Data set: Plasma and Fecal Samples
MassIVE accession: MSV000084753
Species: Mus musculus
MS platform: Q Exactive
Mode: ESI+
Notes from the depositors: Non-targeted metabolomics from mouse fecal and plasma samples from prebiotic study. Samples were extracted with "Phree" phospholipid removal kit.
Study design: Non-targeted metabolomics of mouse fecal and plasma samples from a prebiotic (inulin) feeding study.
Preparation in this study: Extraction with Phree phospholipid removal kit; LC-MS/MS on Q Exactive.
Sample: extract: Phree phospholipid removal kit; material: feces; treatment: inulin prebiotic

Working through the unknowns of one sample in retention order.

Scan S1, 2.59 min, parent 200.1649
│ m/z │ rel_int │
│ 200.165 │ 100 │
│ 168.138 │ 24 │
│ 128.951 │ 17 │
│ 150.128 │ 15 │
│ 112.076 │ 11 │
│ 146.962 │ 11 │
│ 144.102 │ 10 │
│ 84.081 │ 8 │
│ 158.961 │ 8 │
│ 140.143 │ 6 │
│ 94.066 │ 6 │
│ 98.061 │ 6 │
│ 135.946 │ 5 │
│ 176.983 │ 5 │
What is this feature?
Ion formula probably C11H22NO2+. (p = 0.69)

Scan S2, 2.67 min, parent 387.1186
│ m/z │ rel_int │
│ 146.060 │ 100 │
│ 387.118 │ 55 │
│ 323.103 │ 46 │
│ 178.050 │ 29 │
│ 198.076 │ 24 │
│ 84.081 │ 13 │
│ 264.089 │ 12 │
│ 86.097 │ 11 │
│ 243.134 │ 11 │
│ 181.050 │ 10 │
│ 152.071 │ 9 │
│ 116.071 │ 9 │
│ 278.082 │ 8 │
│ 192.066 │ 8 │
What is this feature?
Assigned ions: 323.103 C18H15N2O4+, 146.060 C9H8NO+. Ion formula probably C19H19N2O7+. (p = 0.69)

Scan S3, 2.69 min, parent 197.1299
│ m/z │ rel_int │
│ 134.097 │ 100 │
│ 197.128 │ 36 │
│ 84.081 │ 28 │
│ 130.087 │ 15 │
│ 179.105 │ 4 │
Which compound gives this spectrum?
Tentatively alpha-Amino-1H-pyrrole-1-hexanoic acid, NC(CCCCn1cccc1)C(=O)O (C10H16N2O2, [M+H]+). (p = 0.60).
Possible structures for C10H16N2O2 [M+H]+ (probability): alpha-Amino-1H-pyrrole-1-hexanoic acid, NC(CCCCn1cccc1)C(=O)O (0.60); Amyclenomycin, NC1C=CC(CCC(N)C(=O)O)C=C1 (0.03); none of these (0.37)

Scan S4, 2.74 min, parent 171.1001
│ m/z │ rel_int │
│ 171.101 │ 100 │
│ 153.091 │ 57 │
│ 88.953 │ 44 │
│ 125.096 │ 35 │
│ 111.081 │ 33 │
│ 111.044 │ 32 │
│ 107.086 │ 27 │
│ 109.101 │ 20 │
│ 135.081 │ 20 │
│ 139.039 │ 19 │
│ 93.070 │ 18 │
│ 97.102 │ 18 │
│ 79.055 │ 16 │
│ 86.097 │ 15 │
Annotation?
Low-mass fragments fit 125.096 C8H13O+, 111.081 C7H11O+, 111.044 C6H7O2+.

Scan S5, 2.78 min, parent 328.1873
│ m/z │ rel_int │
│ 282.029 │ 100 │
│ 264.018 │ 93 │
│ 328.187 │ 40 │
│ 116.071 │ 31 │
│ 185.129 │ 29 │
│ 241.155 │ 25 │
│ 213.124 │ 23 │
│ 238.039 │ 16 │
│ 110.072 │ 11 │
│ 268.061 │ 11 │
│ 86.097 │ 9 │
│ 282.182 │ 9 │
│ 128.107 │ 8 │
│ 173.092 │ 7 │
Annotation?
Fragment formulas: 241.155 C12H21N2O3+, 213.124 C10H17N2O3+, 185.129 C9H17N2O2+, 116.071 C5H10NO2+, 110.072 C5H8N3+, 86.097 C5H12N+. Ion formula probably C15H26N3O5+. Much of the strong signal is not assigned to this ion.

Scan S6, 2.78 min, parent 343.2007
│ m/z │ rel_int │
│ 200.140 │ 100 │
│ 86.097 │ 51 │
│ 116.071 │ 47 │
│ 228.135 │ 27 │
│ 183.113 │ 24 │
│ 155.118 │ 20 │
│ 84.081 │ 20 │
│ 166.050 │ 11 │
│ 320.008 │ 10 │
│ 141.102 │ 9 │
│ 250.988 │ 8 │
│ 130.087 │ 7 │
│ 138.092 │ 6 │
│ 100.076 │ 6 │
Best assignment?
Low-mass fragments fit 116.071 C5H10NO2+, 86.097 C5H12N+, 84.081 C5H10N+.

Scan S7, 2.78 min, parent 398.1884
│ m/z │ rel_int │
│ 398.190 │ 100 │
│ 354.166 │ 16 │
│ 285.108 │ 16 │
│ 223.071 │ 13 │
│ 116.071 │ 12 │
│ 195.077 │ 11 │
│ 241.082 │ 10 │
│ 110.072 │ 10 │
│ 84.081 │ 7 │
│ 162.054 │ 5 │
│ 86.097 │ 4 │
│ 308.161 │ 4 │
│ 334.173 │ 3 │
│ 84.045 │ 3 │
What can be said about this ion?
Neutral losses: CH2O2 + H2O to 334.173. Low-mass fragments fit 116.071 C5H10NO2+, 86.097 C5H12N+, 84.081 C5H10N+.

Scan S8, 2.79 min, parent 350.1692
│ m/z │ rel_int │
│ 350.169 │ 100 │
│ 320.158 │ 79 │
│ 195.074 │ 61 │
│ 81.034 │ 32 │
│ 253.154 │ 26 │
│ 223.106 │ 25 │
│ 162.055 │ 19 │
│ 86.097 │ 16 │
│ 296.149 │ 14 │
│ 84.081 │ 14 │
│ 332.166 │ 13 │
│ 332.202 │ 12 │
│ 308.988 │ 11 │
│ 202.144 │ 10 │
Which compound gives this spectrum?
Neutral losses: CH2O to 320.158. Low-mass fragments fit 86.097 C5H12N+, 84.081 C5H10N+, 81.034 C5H5O+.

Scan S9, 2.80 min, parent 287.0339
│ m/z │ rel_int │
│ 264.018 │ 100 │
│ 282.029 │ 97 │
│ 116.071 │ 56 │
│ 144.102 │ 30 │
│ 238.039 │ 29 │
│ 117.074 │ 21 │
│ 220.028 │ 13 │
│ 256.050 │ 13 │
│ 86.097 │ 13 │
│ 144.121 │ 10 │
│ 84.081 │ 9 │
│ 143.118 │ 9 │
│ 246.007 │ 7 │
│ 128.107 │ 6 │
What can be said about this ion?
Low-mass fragments fit 86.097 C5H12N+, 84.081 C5H10N+.

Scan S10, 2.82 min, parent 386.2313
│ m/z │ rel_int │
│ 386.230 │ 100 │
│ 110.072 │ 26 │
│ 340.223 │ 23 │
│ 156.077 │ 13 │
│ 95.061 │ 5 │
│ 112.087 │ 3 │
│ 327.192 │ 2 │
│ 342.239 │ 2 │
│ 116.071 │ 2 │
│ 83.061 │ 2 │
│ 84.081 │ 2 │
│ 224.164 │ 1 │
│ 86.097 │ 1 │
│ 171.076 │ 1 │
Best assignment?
Ion formula probably C18H32N3O6+. This scan alone may not settle the call. (p = 0.86)

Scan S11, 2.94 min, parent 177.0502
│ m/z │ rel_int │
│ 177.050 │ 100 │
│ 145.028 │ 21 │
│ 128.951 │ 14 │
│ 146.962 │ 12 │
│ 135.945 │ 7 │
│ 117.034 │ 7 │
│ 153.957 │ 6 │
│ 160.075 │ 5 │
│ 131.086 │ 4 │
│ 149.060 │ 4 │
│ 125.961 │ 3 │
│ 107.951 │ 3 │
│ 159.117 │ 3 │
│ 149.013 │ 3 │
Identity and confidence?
Not annotated.

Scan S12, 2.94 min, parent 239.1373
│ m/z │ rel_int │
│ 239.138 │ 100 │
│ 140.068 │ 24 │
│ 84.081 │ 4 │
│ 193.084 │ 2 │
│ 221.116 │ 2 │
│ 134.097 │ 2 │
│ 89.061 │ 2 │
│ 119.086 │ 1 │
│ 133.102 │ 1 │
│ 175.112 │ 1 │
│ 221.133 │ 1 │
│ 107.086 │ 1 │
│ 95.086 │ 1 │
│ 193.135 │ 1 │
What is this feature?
Ion formula probably C10H20N2NaO3+. Likely class: Carboxylic acids and derivatives. This scan alone may not settle the call. (p = 0.81)

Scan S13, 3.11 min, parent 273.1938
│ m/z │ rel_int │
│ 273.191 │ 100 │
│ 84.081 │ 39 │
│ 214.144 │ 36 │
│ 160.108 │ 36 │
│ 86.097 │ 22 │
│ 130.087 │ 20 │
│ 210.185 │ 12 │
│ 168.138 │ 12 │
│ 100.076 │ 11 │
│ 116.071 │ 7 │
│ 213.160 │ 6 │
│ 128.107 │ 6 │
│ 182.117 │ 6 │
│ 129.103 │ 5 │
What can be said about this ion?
Tentative formulas, best first: C12H25N4O3+, score 0.61. If right, neutral C12H24N4O3, [M+H]+. If C12H25N4O3+: fragment formulas: 214.144 C11H20NO3+, 160.108 C6H14N3O2+, 84.081 C5H10N+.

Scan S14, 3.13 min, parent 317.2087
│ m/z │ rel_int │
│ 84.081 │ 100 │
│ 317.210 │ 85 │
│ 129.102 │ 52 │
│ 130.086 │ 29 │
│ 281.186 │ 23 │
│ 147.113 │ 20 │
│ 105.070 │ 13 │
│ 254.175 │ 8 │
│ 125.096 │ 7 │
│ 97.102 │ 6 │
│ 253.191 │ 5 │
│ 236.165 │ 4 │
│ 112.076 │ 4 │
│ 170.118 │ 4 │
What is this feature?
Tentative formulas, best first: C15H29N2O5+, score 0.81. If right, neutral C15H28N2O5, [M+H]+. Low-mass fragments fit 147.113 C6H15N2O2+, 105.070 C8H9+, 84.081 C5H10N+.

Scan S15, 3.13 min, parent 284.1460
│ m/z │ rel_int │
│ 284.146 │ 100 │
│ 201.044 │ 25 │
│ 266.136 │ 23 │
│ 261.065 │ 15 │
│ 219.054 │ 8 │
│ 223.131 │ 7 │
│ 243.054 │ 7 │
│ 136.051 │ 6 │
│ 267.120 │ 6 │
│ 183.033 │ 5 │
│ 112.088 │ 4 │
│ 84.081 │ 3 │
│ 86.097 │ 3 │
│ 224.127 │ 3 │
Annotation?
Ion formula probably C12H23NNaO5+. Another ion of the same compound would help confirm this.
